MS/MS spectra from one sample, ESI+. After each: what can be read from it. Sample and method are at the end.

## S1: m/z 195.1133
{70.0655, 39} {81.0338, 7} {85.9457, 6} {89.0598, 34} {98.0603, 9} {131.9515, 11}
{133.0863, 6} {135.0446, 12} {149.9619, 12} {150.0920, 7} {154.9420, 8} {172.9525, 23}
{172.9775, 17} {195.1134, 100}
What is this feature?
Tentative composition C10H15N2O2+. Retention time: 57 s.
Peak assignments: 70.0655 C4H8N+; 81.0338 C5H5O+; 98.0603 C5H8NO+; 135.0446 C8H7O2+; 150.0920 C9H12NO+; 195.1134 C10H15N2O2+ precursor
Possible structures for C10H14N2O2 [M+H]+ (probability): O=C1C2CCCN2C(=O)C2CCCN12 (22%); other (78%)

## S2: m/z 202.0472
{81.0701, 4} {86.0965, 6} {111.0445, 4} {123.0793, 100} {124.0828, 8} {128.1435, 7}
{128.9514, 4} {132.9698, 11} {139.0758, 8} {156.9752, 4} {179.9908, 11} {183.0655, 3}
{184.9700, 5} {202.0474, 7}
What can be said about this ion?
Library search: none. No formula scored well. Retention time: 50 s.

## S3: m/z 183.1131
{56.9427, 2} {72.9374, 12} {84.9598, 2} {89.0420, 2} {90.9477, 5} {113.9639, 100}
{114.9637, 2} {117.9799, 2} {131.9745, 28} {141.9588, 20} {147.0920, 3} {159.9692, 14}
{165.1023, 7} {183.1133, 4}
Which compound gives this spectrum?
Ion formula C9H15N2O2+; adduct and structure open. Possibly formed in the source. Some main peaks are unassigned, so the spectrum may be mixed. Retention time: 50 s.

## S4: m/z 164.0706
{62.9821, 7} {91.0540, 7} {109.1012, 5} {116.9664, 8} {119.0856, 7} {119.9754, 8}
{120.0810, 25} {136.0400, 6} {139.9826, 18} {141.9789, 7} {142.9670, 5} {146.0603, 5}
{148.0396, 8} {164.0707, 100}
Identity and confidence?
Likely formula C9H9NO2 ([M+H]+, ion C9H10NO2+). Retention time: 51 s.

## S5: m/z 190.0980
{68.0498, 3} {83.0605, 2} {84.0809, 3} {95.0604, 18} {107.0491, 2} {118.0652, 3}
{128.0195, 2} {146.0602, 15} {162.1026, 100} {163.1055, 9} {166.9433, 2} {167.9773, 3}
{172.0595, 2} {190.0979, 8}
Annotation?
Tentative composition C10H12N3O+. The call may need more than this one scan. Retention time: 46 s.
Peak assignments: 95.0604 C5H7N2+; 146.0602 C9H8NO+; 162.1026 C9H12N3+; 190.0979 C10H12N3O+ precursor

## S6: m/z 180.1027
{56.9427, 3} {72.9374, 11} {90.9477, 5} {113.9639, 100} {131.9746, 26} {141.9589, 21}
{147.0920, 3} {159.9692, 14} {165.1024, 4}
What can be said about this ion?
Likely inorganic or metal-containing ion. Retention time: 49 s.

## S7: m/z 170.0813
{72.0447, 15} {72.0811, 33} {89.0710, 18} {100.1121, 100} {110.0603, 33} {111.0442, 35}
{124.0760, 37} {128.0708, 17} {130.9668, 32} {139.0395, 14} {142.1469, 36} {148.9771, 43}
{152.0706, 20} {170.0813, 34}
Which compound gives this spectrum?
Likely formula C8H11NO3 ([M+H]+, ion C8H12NO3+). Retention time: 48 s.

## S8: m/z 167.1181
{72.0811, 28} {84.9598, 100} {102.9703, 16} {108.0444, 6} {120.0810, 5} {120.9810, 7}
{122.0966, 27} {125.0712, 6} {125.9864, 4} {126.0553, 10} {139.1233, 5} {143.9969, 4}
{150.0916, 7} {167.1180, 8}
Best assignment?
Tentative composition C9H15N2O+. Some main peaks are unassigned, so the spectrum may be mixed. Retention time: 53 s.

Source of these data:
Species: Mus musculus
Acquired on: Q Exactive
Run details: blank injection
Sample metadata: material: feces
Project: Mono-Colonized GF Reporter Mice
Tags: Germ-free, Mouse
